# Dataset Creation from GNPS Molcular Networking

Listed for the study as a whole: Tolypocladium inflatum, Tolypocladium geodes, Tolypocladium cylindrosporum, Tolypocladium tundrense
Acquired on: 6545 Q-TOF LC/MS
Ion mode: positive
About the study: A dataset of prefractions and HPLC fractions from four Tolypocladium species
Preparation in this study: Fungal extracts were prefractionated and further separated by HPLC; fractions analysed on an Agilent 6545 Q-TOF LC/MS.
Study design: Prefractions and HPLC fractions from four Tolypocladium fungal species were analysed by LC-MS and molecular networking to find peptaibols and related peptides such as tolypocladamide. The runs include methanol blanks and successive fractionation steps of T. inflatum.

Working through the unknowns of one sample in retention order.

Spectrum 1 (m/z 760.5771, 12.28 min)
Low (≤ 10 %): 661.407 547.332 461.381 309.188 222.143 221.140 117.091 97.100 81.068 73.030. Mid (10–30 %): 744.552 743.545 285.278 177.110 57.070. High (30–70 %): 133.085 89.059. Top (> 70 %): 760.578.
Assigned ions: 285.278 C18H37O2+, 133.085 C6H13O3+, 89.059 C4H9O2+, 57.070 C4H9+. Likely formula C38H78O13 ([M+NH4]+, ion C38H82NO13+). Class: Organooxygen compounds.
Structure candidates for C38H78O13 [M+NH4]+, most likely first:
  40% CCCCCCCCCCCCCCOCCOCCOCCOCCOCCOCCOCCOCCOCCOCCOCCOCCO
  60% something else

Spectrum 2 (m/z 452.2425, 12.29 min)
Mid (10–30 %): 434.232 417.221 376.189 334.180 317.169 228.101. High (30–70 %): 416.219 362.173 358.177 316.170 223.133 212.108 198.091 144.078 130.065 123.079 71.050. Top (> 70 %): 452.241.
Best ion formula, uncertain: C27H34NO5+.

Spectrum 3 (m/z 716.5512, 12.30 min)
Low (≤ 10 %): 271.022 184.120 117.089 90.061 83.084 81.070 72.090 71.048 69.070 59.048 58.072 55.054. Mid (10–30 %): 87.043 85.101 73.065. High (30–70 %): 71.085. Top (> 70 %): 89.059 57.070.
Tentatively CCCCCCCCCCCCCCOCCOCCOCCOCCOCCOCCOCCOCCOCCOCCOCCO or a related isomer (C36H74O12, [M+NH4]+). Class: Organooxygen compounds.
Structure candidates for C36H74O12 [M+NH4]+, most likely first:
  41% CCCCCCCCCCCCCCOCCOCCOCCOCCOCCOCCOCCOCCOCCOCCOCCO
  59% something else

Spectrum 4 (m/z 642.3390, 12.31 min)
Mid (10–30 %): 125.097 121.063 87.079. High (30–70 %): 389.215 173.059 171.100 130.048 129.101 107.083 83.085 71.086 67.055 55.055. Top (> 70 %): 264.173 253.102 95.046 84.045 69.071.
Fragments with one fitting formula: 84.045 C4H6NO+, 83.085 C6H11+, 71.086 C5H11+, 69.071 C5H9+, 67.055 C5H7+. Possible markers: 84.045 (glutamate or glutamine fragment).

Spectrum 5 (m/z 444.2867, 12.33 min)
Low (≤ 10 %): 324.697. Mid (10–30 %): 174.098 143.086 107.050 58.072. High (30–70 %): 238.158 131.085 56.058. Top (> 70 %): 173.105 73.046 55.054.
Fragments with one fitting formula: 143.086 C11H11+, 131.085 C10H11+, 107.050 C7H7O+, 55.054 C4H7+.

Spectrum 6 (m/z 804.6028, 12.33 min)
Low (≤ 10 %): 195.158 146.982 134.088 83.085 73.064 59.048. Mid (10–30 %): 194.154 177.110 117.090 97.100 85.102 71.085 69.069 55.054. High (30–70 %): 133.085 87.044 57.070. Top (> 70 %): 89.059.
Tentatively CCCCCCCCCCCCCCOCCOCCOCCOCCOCCOCCOCCOCCOCCOCCOCCOCCOCCO or a related isomer (C40H82O14, [M+NH4]+). Class: Organooxygen compounds.
Structure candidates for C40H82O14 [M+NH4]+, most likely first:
  33% CCCCCCCCCCCCCCOCCOCCOCCOCCOCCOCCOCCOCCOCCOCCOCCOCCOCCO
  67% something else

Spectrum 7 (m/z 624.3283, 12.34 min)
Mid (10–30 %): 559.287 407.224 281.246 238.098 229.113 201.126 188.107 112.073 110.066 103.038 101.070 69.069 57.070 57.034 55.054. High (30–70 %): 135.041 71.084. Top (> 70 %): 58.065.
Fragments with one fitting formula: 101.070 C4H9N2O+, 69.069 C5H9+, 58.065 C3H8N+, 57.070 C4H9+, 57.034 C3H5O+.

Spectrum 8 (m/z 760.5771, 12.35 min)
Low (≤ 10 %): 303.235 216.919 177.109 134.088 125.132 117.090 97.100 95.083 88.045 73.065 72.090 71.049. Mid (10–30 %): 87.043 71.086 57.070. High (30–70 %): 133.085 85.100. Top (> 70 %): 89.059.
Tentatively CCCCCCCCCCCCCCOCCOCCOCCOCCOCCOCCOCCOCCOCCOCCOCCOCCO or a related isomer (C38H78O13, [M+NH4]+). Class: Organooxygen compounds.
Structure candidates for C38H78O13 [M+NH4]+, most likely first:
  45% CCCCCCCCCCCCCCOCCOCCOCCOCCOCCOCCOCCOCCOCCOCCOCCOCCO
  55% something else
